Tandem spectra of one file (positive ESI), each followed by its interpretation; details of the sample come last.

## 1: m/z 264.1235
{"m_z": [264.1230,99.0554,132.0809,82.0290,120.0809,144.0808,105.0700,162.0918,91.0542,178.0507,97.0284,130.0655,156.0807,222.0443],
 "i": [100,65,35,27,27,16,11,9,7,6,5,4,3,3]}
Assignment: Best ion formula, uncertain: C14H18NO4+. Observed at 0.5 min.
Peaks:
- m/z 82.0290 C4H4NO+
- m/z 91.0542 C7H7+
- m/z 97.0284 C5H5O2+
- m/z 105.0700 C8H9+
- m/z 120.0809 C8H10N+
- m/z 130.0655 C9H8N+
- m/z 132.0809 C9H10N+
- m/z 144.0808 C10H10N+
- m/z 156.0807 C11H10N+
- m/z 162.0918 C10H12NO+
- m/z 178.0507 C9H8NO3+ (C5H10O lost)
- m/z 264.1230 precursor

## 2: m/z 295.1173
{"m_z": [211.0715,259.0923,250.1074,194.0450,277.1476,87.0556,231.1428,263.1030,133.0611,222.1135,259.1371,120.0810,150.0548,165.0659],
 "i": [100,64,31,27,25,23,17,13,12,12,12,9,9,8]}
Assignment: Fragments with one fitting formula: 120.0810 C8H10N+, 87.0556 C3H7N2O+. No confident formula. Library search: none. Observed at 0.6 min.

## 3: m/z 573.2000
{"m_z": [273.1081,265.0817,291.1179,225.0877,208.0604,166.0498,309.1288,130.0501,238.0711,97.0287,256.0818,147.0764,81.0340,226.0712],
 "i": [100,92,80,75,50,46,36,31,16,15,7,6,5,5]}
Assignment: Fragments with one fitting formula: 147.0764 C5H11N2O3+, 130.0501 C5H8NO3+, 97.0287 C5H5O2+, 81.0340 C5H5O+. No confident formula. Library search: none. Observed at 0.6 min.

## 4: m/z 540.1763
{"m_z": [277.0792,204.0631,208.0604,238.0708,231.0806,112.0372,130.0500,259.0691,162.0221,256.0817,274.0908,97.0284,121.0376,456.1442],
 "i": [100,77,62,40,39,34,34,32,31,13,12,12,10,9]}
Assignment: Fragments with one fitting formula: 130.0500 C5H8NO3+, 97.0284 C5H5O2+. No confident formula. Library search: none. Observed at 0.6 min.

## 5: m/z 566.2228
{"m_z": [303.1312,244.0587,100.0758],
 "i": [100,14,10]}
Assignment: Fragments with one fitting formula: 100.0758 C5H10NO+. Candidate ion formulas, none certain: C27H36NO12+, score 0.69. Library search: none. Observed at 0.6 min.

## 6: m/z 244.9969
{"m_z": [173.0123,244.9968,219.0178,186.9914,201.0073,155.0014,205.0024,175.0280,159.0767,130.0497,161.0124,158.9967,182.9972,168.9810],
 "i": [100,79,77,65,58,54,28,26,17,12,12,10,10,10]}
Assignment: Likely metal adduct ion. Observed at 0.7 min.

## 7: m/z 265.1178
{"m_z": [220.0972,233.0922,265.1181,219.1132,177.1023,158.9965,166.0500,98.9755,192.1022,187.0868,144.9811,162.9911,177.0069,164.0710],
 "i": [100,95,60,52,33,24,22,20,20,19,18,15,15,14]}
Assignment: Likely formula C13H16N2O4 ([M+H]+, ion C13H17N2O4+). Observed at 0.7 min.
Peaks:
- m/z 164.0710 C9H10NO2+
- m/z 166.0500 C8H8NO3+ (C5H9NO lost)
- m/z 177.1023 C10H13N2O+ (C3H4O3 lost)
- m/z 187.0868 C11H11N2O+ (C2H6O3 lost)
- m/z 192.1022 C11H14NO2+ (C2H3NO2 lost)
- m/z 219.1132 C12H15N2O2+ (CH2O2 lost)
- m/z 220.0972 C12H14NO3+ (CH3NO lost)
- m/z 233.0922 C12H13N2O3+ (CH4O lost)
- m/z 265.1181 precursor

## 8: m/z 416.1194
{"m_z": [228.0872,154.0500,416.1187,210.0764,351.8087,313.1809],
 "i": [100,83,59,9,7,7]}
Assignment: Candidate ion formulas, none certain: C17H22NO11+, score 0.84. If C17H22NO11+: peaks explained: 228.0872 C10H14NO5+, 210.0764 C10H12NO4+, 154.0500 C7H8NO3+. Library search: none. Observed at 0.8 min.

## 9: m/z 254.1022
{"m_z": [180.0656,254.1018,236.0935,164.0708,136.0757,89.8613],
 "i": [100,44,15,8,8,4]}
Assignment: Likely formula C12H15NO5 ([M+H]+, ion C12H16NO5+). Observed at 1.1 min.
Peaks:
- m/z 136.0757 C8H10NO+
- m/z 164.0708 C9H10NO2+ (C3H6O3 lost)
- m/z 180.0656 C9H10NO3+ (C3H6O2 lost)
- m/z 254.1018 precursor

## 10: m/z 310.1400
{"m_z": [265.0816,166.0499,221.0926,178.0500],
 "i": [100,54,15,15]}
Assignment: Best ion formula, uncertain: C14H20N3O5+. Observed at 1.4 min.
Peaks:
- m/z 166.0499 C8H8NO3+
- m/z 178.0500 C9H8NO3+
- m/z 221.0926 C11H13N2O3+ (C3H7NO2 lost)
- m/z 265.0816 C12H13N2O5+ (C2H7N lost)

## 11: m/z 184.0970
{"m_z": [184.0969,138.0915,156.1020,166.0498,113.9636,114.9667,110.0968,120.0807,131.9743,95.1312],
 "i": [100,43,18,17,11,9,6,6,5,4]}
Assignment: Likely formula C9H13NO3 ([M+H]+, ion C9H14NO3+). Observed at 1.4 min.
Peaks:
- m/z 110.0968 C7H12N+ (C2H2O3 lost)
- m/z 120.0807 C8H10N+ (CH2O2 + H2O lost)
- m/z 138.0915 C8H12NO+ (CH2O2 lost)
- m/z 156.1020 C8H14NO2+ (CO lost)
- m/z 184.0969 precursor

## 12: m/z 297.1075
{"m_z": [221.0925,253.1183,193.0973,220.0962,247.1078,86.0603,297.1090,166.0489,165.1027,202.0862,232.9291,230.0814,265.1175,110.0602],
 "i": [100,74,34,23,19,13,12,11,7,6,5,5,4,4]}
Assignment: Precursor loses CO2 to 253.1183. Fragments with one fitting formula: 165.1027 C9H13N2O+, 86.0603 C4H8NO+. Candidate ion formulas, none certain: C13H17N2O6+, score 0.20. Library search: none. Observed at 1.4 min.

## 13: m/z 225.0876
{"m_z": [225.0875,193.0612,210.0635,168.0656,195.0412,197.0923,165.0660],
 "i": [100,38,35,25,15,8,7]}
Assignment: Likely calcium adduct ion: CaC4H17N4O4+. Observed at 1.4 min.

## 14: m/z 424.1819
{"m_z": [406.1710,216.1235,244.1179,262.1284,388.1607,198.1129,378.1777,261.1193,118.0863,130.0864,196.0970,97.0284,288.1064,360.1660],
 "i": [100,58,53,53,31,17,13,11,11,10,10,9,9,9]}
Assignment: Likely formula C17H29NO11 ([M+H]+, ion C17H30NO11+). Observed at 1.5 min.
Peaks:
- m/z 97.0284 C5H5O2+
- m/z 118.0863 C5H12NO2+
- m/z 130.0864 C6H12NO2+
- m/z 196.0970 C10H14NO3+
- m/z 198.1129 C10H16NO3+
- m/z 216.1235 C10H18NO4+
- m/z 244.1179 C11H18NO5+
- m/z 262.1284 C11H20NO6+
- m/z 360.1660 C16H26NO8+ (CH2O2 + H2O lost)
- m/z 388.1607 C17H26NO9+ (2 H2O lost)
- m/z 406.1710 C17H28NO10+ (H2O lost)

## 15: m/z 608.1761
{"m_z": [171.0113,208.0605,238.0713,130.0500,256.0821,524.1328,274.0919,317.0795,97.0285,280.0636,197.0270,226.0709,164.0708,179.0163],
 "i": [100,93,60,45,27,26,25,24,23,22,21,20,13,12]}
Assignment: Fragments with one fitting formula: 130.0500 C5H8NO3+, 97.0285 C5H5O2+. No confident formula. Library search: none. Observed at 1.6 min.

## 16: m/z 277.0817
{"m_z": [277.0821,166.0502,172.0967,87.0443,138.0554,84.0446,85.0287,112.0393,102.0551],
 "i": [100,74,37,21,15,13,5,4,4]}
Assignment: Best ion formula, uncertain: C13H13N2O5+. Another ion of the same compound would help confirm this. Observed at 1.7 min.
Peaks:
- m/z 84.0446 C4H6NO+
- m/z 85.0287 C4H5O2+
- m/z 87.0443 C4H7O2+
- m/z 102.0551 C4H8NO2+
- m/z 112.0393 C5H6NO2+
- m/z 138.0554 C7H8NO2+
- m/z 166.0502 C8H8NO3+
- m/z 277.0821 precursor

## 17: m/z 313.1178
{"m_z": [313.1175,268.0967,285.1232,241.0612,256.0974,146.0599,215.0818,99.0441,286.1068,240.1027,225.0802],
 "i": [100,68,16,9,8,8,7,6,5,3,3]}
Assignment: Likely metal adduct ion. Observed at 1.7 min.

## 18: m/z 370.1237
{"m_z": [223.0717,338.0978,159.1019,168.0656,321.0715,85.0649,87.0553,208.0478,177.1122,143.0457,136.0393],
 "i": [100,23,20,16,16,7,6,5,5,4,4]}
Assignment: Precursor loses CH4O to 338.0978. Candidate ion formulas, none certain: C16H21FN3O4S+, score 0.78; C15H20N3O8+, score 0.22. If right, neutral C16H20FN3O4S, [M+H]+. If C16H21FN3O4S+: main product ions: 338.0978 C15H17FN3O3S+, 321.0715 C15H14FN2O3S+, 223.0717 C10H11N2O4+, 168.0656 C8H10NO3+, 159.1019 C8H15O3+, 136.0393 C7H6NO2+, 87.0553 C3H7N2O+, 85.0649 C5H9O+. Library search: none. Observed at 1.7 min.

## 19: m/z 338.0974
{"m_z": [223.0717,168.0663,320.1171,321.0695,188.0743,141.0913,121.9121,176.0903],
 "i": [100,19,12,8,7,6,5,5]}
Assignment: Fragments with one fitting formula: 168.0663 C8H10NO3+, 141.0913 C8H13O2+. No confident formula. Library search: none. Observed at 1.7 min.

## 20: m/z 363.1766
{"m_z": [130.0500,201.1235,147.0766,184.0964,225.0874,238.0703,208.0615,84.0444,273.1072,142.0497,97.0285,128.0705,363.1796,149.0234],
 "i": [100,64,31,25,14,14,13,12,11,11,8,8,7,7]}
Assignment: Precursor loses C6H10O5 to 201.1235. Fragments with one fitting formula: 147.0766 C5H11N2O3+, 142.0497 C6H8NO3+, 130.0500 C5H8NO3+, 128.0705 C6H10NO2+, 97.0285 C5H5O2+, 84.0444 C4H6NO+. No confident formula. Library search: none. Observed at 1.7 min.

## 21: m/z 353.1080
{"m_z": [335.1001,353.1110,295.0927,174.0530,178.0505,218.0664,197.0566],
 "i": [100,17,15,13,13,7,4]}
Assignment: No confident formula. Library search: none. Observed at 1.7 min.

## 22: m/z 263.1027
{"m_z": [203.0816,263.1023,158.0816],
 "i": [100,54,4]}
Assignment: Likely formula C13H14N2O4 ([M+H]+, ion C13H15N2O4+). Observed at 1.7 min.
Peaks:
- m/z 158.0816 C7H12NO3+
- m/z 203.0816 C11H11N2O2+ (C2H4O2 lost)
- m/z 263.1023 precursor

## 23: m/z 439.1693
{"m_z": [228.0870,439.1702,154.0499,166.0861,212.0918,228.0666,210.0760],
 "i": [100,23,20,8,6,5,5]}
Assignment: Fragments with one fitting formula: 154.0499 C7H8NO3+. Candidate ion formulas, none certain: C20H27N2O9+, score 0.09. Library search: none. Observed at 1.8 min.

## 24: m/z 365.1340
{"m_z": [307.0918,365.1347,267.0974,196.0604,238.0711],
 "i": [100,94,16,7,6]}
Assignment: Candidate ion formulas, none certain: C17H21N2O7+, score 0.87. If right, neutral C17H20N2O7, [M+H]+. If C17H21N2O7+: fragment formulas: 307.0918 C14H15N2O6+, 267.0974 C12H15N2O5+, 238.0711 C11H12NO5+, 196.0604 C9H10NO4+. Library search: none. Observed at 2.0 min.

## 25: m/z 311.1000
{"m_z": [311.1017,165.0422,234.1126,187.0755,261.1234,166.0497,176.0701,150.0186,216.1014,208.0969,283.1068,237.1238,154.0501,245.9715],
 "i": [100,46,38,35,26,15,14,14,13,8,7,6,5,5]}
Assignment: Precursor loses C6H10O4 to 165.0422. Fragments with one fitting formula: 154.0501 C7H8NO3+. Candidate ion formulas, none certain: C10H20N2O7P+, score 0.08. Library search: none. Observed at 2.1 min.

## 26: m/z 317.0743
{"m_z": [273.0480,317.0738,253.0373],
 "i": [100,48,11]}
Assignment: Candidate ion formulas, none certain: C13H12F3N2O4+, score 0.24. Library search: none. Observed at 2.1 min.

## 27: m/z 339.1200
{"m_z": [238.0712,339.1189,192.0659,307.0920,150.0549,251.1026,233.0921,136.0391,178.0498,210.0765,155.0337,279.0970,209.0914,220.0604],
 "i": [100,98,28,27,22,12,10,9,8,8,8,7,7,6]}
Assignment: Candidate ion formulas, none certain: C15H19N2O7+, score 0.31. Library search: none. Observed at 2.1 min.

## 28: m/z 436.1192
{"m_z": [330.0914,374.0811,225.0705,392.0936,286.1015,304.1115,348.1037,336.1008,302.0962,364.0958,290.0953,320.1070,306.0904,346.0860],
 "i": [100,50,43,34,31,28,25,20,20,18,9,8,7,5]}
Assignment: Candidate ion formulas, none certain: C24H19FNO6+, score 0.41. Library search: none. Observed at 2.3 min.

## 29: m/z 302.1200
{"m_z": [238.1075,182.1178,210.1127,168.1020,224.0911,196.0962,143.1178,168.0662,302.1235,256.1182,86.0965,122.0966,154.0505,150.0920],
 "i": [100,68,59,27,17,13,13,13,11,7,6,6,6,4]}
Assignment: Fragments with one fitting formula: 122.0966 C8H12N+, 86.0965 C5H12N+. No confident formula. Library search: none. Observed at 2.3 min.

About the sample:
Sample origin: Zea mays
Mass spectrometer: Q-Exactive
Preparation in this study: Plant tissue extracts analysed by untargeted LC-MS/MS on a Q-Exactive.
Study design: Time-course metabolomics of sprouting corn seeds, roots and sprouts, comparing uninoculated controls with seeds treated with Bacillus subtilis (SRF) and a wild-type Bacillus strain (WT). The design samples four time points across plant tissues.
Treatment: uninoculated control
Time: time point T4
Material: root
Data set: Corn Time Laps II
